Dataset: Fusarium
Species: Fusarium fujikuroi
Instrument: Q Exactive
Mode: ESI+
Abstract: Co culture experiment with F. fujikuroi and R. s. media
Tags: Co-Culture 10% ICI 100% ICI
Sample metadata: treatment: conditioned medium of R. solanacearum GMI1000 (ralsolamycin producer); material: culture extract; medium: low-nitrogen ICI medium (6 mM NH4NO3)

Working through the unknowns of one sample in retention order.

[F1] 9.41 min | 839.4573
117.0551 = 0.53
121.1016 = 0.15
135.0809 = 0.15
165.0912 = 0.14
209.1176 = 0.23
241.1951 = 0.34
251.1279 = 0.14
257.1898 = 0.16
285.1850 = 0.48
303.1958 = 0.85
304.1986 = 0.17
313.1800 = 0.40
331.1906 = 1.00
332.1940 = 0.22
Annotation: Low-mass fragments fit 121.1016 C9H13+, 117.0551 C5H9O3+. Formula: undetermined. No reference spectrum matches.

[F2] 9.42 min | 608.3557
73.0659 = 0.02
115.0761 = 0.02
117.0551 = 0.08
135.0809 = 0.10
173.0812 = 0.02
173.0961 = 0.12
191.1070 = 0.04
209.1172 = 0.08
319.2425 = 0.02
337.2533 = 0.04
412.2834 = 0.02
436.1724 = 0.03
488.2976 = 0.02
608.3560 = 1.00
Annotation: Ranked ion formulas (unconfirmed): C29H55NO10P+ (score 0.56, explains 90%). If right, neutral C29H54NO10P, [M+H]+. Assuming C29H55NO10P+: peaks explained: 209.1172 C12H17O3+, 173.0961 C12H13O+. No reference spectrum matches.

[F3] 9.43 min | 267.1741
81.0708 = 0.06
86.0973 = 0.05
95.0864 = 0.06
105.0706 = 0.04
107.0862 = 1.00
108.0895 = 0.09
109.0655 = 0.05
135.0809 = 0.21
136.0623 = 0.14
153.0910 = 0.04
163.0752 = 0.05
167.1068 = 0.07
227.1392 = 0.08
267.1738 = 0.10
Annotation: Assigned ions: 109.0655 C7H9O+, 107.0862 C8H11+, 95.0864 C7H11+, 81.0708 C6H9+. Best ion formula, uncertain: C19H23O+.

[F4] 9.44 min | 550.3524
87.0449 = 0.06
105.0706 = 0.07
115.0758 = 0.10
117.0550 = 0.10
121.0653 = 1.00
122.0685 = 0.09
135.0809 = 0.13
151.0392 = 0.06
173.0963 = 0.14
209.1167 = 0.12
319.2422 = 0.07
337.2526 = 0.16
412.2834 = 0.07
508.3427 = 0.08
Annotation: Low-mass fragments fit 117.0550 C5H9O3+, 115.0758 C6H11O2+, 105.0706 C8H9+. Formula: undetermined. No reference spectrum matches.

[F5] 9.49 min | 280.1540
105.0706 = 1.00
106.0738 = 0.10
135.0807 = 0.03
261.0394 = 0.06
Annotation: Best ion formula, uncertain: C15H22NO4+.

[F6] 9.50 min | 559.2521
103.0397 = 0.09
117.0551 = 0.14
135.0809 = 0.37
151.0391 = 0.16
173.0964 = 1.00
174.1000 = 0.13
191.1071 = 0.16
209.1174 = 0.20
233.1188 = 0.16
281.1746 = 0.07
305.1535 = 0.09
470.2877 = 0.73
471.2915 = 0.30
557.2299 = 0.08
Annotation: Low-mass fragments fit 117.0551 C5H9O3+, 103.0397 C4H7O3+. Formula: undetermined. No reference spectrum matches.

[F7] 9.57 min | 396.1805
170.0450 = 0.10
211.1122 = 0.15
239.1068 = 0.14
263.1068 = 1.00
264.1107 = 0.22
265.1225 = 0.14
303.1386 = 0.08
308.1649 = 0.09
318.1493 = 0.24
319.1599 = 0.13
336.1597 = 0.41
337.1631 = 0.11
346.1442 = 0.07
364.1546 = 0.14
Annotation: Precursor loses CH4O to 364.1546, C2H4O2 to 336.1597. Main product ions: 336.1597 C21H22NO3+, 263.1068 C18H15O2+. Likely formula C23H25NO5 ([M+H]+, ion C23H26NO5+).

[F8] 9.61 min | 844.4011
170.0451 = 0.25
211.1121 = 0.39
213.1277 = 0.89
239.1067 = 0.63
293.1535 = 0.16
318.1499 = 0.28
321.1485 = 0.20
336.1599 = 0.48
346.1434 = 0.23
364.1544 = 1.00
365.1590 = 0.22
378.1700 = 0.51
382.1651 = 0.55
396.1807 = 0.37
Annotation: Formula: undetermined. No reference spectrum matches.

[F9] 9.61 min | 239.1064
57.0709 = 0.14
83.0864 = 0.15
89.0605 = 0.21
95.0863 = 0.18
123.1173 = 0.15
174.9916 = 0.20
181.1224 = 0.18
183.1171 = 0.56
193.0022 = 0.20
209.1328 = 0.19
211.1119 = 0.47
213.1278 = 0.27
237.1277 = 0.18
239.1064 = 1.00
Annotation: Precursor loses CO to 211.1119. Main product ions: 211.1119 C15H15O+, 183.1171 C14H15+, 57.0709 C4H9+. Best ion formula, uncertain: C16H15O2+. Possibly formed in the source.

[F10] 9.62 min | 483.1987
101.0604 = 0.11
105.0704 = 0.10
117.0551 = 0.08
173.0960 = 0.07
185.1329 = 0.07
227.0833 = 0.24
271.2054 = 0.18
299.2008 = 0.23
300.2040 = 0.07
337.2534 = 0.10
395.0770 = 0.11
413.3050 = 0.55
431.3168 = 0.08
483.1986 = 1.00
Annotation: Likely formula C25H32O8 ([M+Na]+, ion C25H32NaO8+). Another ion of the same compound would help confirm this.

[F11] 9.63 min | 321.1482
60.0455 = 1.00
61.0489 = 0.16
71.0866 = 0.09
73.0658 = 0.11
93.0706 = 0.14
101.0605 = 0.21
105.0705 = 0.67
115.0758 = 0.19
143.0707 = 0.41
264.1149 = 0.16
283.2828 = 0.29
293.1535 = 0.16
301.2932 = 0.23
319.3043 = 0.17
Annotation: Precursor loses CO to 293.1535. Low-mass fragments fit 115.0758 C6H11O2+, 105.0705 C8H9+, 101.0605 C5H9O2+. Formula: undetermined. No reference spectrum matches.

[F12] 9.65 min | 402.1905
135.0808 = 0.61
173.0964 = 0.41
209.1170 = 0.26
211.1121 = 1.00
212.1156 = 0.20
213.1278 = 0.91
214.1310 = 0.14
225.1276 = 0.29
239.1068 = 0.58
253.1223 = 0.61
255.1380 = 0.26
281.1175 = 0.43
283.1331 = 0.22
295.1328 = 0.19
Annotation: Peaks explained: 253.1223 C17H17O2+, 239.1068 C16H15O2+, 213.1278 C15H17O+, 211.1121 C15H15O+. Best ion formula, uncertain: C22H28NO6+.

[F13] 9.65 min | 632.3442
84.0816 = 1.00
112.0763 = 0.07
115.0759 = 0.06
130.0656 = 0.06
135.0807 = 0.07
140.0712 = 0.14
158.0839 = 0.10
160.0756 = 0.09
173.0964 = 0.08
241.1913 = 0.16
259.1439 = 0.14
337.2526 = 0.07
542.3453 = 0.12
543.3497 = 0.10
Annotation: Assigned ions: 259.1439 C15H19N2O2+, 241.1913 C13H25N2O2+, 173.0964 C12H13O+, 160.0756 C10H10NO+, 140.0712 C7H10NO2+, 84.0816 C5H10N+. [M+H]+ of C35H45N5O6; a weak lead is COn1cc(CC2NC(=O)C(CCCCCCO)NC(=O)C3CCCCN3C(=O)C(Cc3ccccc3)NC2=O)c2ccccc21 or something close to it.
Possible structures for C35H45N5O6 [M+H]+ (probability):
COn1cc(CC2NC(=O)C(CCCCCCO)NC(=O)C3CCCCN3C(=O)C(Cc3ccccc3)NC2=O)c2ccccc21 (26%)
none of these (74%)

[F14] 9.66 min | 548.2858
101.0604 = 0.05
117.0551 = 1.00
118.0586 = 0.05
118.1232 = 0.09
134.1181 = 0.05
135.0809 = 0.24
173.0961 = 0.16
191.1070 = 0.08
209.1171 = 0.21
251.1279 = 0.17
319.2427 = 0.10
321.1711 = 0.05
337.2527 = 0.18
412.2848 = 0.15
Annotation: Ranked ion formulas (unconfirmed): C29H42NO9+ (score 0.72, explains 96%). Assuming C29H42NO9+: assigned ions: 337.2527 C24H33O+, 251.1279 C14H19O4+, 209.1171 C12H17O3+, 117.0551 C5H9O3+. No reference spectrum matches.

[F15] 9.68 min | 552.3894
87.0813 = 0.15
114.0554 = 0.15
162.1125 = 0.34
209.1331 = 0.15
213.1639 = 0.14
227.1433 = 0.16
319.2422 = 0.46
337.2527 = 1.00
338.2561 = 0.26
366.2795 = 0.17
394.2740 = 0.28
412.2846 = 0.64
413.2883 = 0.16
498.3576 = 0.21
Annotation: Precursor loses 3 H2O to 498.3576. Fragments: 498.3576 C31H48NO4+, 227.1433 C16H19O+, 209.1331 C16H17+, 162.1125 C7H16NO3+, 114.0554 C5H8NO2+, 87.0813 C5H11O+. Likely formula C31H53NO7 ([M+H]+, ion C31H54NO7+). Class: Steroids and steroid derivatives.

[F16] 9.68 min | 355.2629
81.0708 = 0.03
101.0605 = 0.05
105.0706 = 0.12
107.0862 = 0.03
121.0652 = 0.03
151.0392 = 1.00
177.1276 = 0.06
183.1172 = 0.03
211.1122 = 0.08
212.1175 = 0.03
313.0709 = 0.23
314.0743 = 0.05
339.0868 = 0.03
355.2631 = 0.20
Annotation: Main product ions: 211.1122 C15H15O+, 177.1276 C12H17O+, 105.0706 C8H9+, 101.0605 C5H9O2+. Best ion formula, uncertain: C24H35O2+. Possibly formed in the source. Much of the strong signal is not assigned to this ion.

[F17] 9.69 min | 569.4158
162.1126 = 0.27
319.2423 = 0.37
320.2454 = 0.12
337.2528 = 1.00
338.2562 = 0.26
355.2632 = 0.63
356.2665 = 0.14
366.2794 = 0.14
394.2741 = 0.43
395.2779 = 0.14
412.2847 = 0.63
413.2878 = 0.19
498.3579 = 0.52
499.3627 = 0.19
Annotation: Best ion formula, uncertain: C31H57N2O7+. Another ion of the same compound would help confirm this.

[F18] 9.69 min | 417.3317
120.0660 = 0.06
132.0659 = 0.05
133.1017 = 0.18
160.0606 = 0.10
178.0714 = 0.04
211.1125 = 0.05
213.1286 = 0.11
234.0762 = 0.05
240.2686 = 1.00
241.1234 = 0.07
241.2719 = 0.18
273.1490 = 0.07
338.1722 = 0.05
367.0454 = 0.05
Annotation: Low-mass fragments fit 133.1017 C10H13+, 120.0660 C4H10NO3+. Ranked ion formulas (unconfirmed): C22H45N2O5+ (score 0.27, explains 68%). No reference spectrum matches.

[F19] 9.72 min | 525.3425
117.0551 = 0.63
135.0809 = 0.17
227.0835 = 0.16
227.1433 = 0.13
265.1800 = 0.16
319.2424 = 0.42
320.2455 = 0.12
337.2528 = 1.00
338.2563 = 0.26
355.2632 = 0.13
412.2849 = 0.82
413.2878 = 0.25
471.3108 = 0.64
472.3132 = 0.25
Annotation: Precursor loses 3 H2O to 471.3108. Composition C29H49O8+; not identified further. Another ion of the same compound would help confirm this.

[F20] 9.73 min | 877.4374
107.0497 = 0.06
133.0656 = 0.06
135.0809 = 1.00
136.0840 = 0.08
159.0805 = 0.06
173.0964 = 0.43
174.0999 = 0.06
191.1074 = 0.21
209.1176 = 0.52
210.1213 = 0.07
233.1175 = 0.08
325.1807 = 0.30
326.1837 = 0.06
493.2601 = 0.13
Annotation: Low-mass fragments fit 107.0497 C7H7O+. Formula: undetermined. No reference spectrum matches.

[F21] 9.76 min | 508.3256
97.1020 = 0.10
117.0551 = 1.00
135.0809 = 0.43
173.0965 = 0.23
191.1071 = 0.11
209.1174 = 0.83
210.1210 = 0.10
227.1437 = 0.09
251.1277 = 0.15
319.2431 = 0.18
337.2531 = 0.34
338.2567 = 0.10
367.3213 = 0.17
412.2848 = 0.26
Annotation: Main product ions: 412.2848 C26H38NO3+, 209.1174 C12H17O3+, 173.0965 C12H13O+, 117.0551 C5H9O3+. Best ion formula, uncertain: C28H46NO7+.

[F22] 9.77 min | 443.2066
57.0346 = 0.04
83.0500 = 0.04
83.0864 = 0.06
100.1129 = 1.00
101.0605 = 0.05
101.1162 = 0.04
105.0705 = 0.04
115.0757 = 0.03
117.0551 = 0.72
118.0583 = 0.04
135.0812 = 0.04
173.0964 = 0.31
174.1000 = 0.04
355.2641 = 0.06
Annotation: Low-mass fragments fit 117.0551 C5H9O3+, 100.1129 C6H14N+, 83.0864 C6H11+. Formula: undetermined. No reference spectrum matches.

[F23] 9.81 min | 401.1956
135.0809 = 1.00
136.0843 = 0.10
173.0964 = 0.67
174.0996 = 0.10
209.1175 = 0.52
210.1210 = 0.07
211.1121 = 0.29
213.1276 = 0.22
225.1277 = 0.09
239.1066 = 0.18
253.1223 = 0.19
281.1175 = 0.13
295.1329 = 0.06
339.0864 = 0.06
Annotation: Fragments: 211.1121 C15H15O+, 209.1175 C12H17O3+, 173.0964 C12H13O+. [M+H]+ of C23H28O6; a weak lead is CC(=O)OCC(O)COc1ccc(C(C)(C)c2ccc(OCC3CO3)cc2)cc1 or something close to it. Class: Benzene and substituted derivatives.

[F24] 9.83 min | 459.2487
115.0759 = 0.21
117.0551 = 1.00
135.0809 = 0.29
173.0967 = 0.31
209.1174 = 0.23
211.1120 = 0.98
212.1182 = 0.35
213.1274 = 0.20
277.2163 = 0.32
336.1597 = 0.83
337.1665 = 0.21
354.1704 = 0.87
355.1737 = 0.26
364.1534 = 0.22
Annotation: Fragments: 354.1704 C21H24NO4+, 277.2163 C18H29O2+, 211.1120 C15H15O+, 209.1174 C12H17O3+, 173.0967 C12H13O+, 117.0551 C5H9O3+. Likely formula C25H31NO6 ([M+NH4]+, ion C25H35N2O6+).

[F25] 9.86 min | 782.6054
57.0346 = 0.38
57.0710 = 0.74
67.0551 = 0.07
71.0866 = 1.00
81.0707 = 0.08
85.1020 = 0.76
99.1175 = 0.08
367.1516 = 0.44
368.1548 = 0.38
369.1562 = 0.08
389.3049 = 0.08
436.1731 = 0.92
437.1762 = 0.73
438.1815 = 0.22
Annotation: Main product ions: 99.1175 C7H15+, 85.1020 C6H13+, 81.0707 C6H9+, 71.0866 C5H11+, 57.0710 C4H9+, 57.0346 C3H5O+. Best ion formula, uncertain: C45H85NO7P+. Class: Glycerophospholipids.

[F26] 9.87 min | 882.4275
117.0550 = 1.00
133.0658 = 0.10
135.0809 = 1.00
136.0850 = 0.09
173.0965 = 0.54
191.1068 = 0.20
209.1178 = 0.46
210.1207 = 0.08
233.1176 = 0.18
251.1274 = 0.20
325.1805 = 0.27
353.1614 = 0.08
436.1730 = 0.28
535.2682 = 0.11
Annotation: Low-mass fragments fit 117.0550 C5H9O3+. Formula: undetermined. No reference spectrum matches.

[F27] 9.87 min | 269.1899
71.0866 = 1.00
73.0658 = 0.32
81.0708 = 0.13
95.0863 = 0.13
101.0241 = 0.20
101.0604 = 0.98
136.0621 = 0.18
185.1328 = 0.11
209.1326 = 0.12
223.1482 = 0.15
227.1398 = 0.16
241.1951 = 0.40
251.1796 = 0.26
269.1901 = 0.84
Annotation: Precursor loses H2O to 251.1796, CO to 241.1951, C2H6O to 223.1482. Assigned ions: 251.1796 C19H23+, 241.1951 C18H25+, 223.1482 C17H19+, 81.0708 C6H9+, 73.0658 C4H9O+, 71.0866 C5H11+. Best ion formula, uncertain: C19H25O+.

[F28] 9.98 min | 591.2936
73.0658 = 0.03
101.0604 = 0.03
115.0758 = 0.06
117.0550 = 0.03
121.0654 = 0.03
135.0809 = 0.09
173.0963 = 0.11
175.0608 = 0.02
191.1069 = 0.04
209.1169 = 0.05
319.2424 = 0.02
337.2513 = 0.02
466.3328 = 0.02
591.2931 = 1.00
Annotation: Low-mass fragments fit 117.0550 C5H9O3+, 115.0758 C6H11O2+, 73.0658 C4H9O+. Formula: undetermined. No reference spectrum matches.

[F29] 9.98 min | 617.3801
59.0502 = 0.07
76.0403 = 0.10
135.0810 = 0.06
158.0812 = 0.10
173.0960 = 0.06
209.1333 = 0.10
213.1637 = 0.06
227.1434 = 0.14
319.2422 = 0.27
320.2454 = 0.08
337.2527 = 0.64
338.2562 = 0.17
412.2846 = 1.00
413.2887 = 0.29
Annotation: Low-mass fragments fit 76.0403 C2H6NO2+, 59.0502 C3H7O+. Ranked ion formulas (unconfirmed): C34H53N2O8+ (score 0.15, explains 94%). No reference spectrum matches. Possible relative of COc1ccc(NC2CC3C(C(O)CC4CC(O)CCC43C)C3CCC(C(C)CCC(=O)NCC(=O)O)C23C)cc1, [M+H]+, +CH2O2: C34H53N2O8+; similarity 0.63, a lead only.
